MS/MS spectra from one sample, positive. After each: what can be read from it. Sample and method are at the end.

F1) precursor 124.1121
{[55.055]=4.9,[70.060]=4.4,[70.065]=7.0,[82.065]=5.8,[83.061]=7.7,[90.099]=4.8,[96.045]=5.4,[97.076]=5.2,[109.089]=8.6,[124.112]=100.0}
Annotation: C8H14N+; most likely C8H13N as [M+H]+. No structure assigned. Elutes at 0.6 min.

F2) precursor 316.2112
{[62.061]=6.9 C2H8NO+,[81.070]=9.4 C6H9+,[84.081]=5.6 C5H10N+,[102.092]=100.0 C5H12NO+,[115.039]=6.0 C5H7O3+,[116.107]=5.2 C6H14NO+,[123.117]=25.5 C9H15+,[128.107]=4.3 C7H14NO+,[216.123]=7.3 C10H18NO4+,[220.054]=2.3,[316.211]=22.9 C16H30NO5+ (precursor)}
Annotation: Tentatively COC(=O)CCC(=O)OCCN1C(C)(C)CC(O)CC1(C)C or a related isomer (C16H29NO5, [M+H]+). Class: Fatty Acyls. Elutes at 0.6 min.
Chance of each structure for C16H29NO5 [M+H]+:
- COC(=O)CCC(=O)OCCN1C(C)(C)CC(O)CC1(C)C 0.32
- C=C(CC(=O)OC)OOCCN1C(C)(C)CC(O)CC1(C)C 0.06
- COC(=O)CCC(=O)OCCN1C(C)(C)CCC(O)C1(C)C 0.05
- COC(=O)CCC(=O)OC1CC(C)(C)N(CCO)C(C)(C)C1 (in silico) 0.03
- other 0.54

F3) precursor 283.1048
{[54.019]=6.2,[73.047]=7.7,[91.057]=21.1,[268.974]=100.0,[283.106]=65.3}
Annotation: The ion is C14H16N2NaO3+. This ion alone may not settle the call. Much of the strong signal is not assigned to this ion. Elutes at 0.6 min.

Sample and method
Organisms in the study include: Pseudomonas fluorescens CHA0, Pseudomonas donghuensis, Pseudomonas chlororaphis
Acquired on: Q Exactive HF
Preparation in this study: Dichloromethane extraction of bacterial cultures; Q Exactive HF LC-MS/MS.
Extract: dichloromethane
Title: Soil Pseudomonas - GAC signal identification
